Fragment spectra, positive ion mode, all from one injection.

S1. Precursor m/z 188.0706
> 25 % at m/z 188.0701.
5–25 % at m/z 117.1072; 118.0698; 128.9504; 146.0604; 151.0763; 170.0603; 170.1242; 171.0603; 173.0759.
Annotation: Composition C11H10NO2+; not identified further. Eluted at 81 s.

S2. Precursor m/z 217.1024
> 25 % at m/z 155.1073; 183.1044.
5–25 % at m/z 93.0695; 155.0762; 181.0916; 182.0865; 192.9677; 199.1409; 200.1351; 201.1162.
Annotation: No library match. No confident formula. Fragments with one fitting formula: 155.1073 C9H15O2+, 93.0695 C7H9+. Eluted at 115 s.

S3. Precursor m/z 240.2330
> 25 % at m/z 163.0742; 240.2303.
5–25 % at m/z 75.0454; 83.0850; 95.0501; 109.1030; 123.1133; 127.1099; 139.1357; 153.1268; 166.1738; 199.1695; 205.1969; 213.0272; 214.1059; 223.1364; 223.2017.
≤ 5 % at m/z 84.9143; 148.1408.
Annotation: Ion formula probably C15H30NO+. This scan alone may not settle the call. Eluted at 110 s.

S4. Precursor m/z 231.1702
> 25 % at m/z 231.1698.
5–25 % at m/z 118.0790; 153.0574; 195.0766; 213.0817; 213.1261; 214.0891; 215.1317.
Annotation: Composition C11H23N2O3+; not identified further. This scan alone may not settle the call. Eluted at 102 s.

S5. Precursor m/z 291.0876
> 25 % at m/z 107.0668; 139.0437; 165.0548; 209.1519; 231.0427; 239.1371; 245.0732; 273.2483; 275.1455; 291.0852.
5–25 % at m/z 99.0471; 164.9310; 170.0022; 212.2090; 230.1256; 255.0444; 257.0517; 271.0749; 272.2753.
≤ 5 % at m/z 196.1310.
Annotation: Ion formula probably C15H15O6+. This scan alone may not settle the call. Some main peaks are unassigned, so the spectrum may be mixed. Eluted at 90 s.

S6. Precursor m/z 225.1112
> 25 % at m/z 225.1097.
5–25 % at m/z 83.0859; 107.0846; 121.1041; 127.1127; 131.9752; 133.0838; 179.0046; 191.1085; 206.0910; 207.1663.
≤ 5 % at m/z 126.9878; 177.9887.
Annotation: Ion formula probably C10H18NaO4+. This scan alone may not settle the call. Eluted at 86 s.

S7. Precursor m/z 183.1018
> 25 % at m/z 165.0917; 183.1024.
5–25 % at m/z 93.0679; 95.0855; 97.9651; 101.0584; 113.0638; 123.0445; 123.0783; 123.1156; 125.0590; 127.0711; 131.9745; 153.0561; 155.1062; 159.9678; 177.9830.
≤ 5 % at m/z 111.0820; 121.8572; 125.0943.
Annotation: Ion formula probably C10H15O3+. Eluted at 119 s.

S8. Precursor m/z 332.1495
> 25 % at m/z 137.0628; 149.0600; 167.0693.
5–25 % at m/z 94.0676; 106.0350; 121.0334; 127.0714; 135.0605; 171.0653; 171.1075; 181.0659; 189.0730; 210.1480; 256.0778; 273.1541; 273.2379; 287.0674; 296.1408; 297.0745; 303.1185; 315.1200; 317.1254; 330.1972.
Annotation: Ion formula probably C18H22NO5+. Eluted at 128 s.

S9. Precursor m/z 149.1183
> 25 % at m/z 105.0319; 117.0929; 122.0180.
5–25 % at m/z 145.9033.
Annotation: Ion formula probably C7H17O3+. This scan alone may not settle the call. Eluted at 127 s.

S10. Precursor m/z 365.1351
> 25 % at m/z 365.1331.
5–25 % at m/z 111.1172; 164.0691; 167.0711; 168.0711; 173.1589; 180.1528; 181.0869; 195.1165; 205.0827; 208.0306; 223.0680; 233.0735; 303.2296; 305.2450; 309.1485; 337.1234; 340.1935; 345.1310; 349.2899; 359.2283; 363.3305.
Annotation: Ion formula probably C20H22NaO5+. This ion alone may not settle the call. Eluted at 113 s.

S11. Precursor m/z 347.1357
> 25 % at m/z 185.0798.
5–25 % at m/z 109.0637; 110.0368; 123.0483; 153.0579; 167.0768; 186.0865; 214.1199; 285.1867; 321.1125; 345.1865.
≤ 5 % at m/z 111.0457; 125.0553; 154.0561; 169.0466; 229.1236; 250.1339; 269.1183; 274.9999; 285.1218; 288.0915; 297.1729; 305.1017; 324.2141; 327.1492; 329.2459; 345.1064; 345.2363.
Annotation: Likely formula C15H22O9 ([M+H]+, ion C15H23O9+). This scan alone may not settle the call. Eluted at 126 s.
Fragment ions: 185.0798 C9H13O4+; 109.0637 C7H9O+

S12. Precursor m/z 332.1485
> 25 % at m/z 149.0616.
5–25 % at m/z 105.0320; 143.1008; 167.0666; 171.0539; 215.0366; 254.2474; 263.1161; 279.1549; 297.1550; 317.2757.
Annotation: Ion formula probably C18H22NO5+. Some main peaks are unassigned, so the spectrum may be mixed. Eluted at 79 s.

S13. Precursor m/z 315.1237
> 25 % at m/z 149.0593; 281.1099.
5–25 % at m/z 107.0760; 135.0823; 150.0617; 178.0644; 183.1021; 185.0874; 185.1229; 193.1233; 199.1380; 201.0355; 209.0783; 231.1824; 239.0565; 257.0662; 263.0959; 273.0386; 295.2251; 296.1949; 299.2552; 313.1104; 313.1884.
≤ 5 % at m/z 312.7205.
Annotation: Ion formula probably C18H19O5+. This scan alone may not settle the call. Some main peaks are unassigned, so the spectrum may be mixed. Eluted at 112 s.

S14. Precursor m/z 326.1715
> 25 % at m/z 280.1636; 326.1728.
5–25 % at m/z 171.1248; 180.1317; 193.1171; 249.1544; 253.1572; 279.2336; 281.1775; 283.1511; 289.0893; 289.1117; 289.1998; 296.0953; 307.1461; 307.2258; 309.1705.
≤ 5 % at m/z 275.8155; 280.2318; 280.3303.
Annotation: Ion formula probably C15H24N3O5+. This scan alone may not settle the call. Eluted at 118 s.

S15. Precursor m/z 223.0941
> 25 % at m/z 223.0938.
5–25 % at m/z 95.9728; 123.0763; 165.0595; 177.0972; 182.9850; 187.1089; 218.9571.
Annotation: Ion formula probably C10H16NaO4+. This scan alone may not settle the call. Eluted at 113 s.

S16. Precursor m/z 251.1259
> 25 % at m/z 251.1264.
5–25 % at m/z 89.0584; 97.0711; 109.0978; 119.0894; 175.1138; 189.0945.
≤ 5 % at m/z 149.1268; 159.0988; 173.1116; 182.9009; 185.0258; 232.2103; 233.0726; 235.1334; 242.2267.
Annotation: Ion formula probably C12H20NaO4+. This scan alone may not settle the call. Eluted at 126 s.

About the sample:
Organism: Homo sapiens
Mass spectrometer: maXis
Preparation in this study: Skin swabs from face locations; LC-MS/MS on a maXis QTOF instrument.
Time: day 14, 24 hours after use
Material: facial skin swab
Treatment: Colgate facial cleanser
Study: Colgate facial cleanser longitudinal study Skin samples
